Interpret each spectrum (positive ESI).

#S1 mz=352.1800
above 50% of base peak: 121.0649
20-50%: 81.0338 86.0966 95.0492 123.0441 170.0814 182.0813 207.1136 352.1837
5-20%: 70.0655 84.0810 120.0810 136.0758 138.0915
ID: Ion formula probably C15H30NO6S+. This scan alone may not settle the call. tR 2.0 min.
Fragment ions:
- 70.0655: C4H8N+
- 81.0338: C5H5O+
- 84.0810: C5H10N+
- 86.0966: C5H12N+
- 95.0492: C6H7O+
- 120.0810: C8H10N+
- 121.0649: C8H9O+
- 123.0441: C7H7O2+
- 136.0758: C8H10NO+
- 138.0915: C8H12NO+
- 170.0814: C8H12NO3+
- 182.0813: C9H12NO3+

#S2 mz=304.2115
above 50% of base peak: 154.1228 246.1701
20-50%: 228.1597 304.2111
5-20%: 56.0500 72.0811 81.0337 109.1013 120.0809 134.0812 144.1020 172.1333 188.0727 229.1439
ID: A weak lead: CAR 8:0;O, C15H29NO5, [M+H]+. This scan alone may not settle the call. tR 2.0 min.
Fragment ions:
- 56.0500: C3H6N+
- 72.0811: C4H10N+
- 81.0337: C5H5O+
- 109.1013: C8H13+
- 120.0809: C8H10N+
- 134.0812: C5H12NO3+
- 144.1020: C7H14NO2+
- 154.1228: C9H16NO+
- 172.1333: C9H18NO2+
- 228.1597: C12H22NO3+
- 229.1439: C12H21O4+
- 246.1701: C12H24NO4+
- 304.2111: C15H30NO5+ (precursor)

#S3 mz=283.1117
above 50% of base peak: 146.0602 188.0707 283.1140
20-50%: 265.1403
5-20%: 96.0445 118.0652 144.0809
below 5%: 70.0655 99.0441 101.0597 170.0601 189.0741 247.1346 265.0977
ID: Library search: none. Ranked ion formulas (unconfirmed): C13H19N2O3S+ 0.28. By mass alone: 144.0809 C10H10N+, 118.0652 C8H8N+. tR 2.0 min.

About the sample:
Source: Homo sapiens
Acquired on: Q Exactive
Preparation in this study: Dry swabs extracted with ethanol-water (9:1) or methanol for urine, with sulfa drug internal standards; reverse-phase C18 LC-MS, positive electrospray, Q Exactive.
Sample metadata: clinical group: healthy; material: feces; extract: ethanol-water (9:1); method: C18 positive ESI, Q Exactive
Study: Amerindians UrbanizationGradient
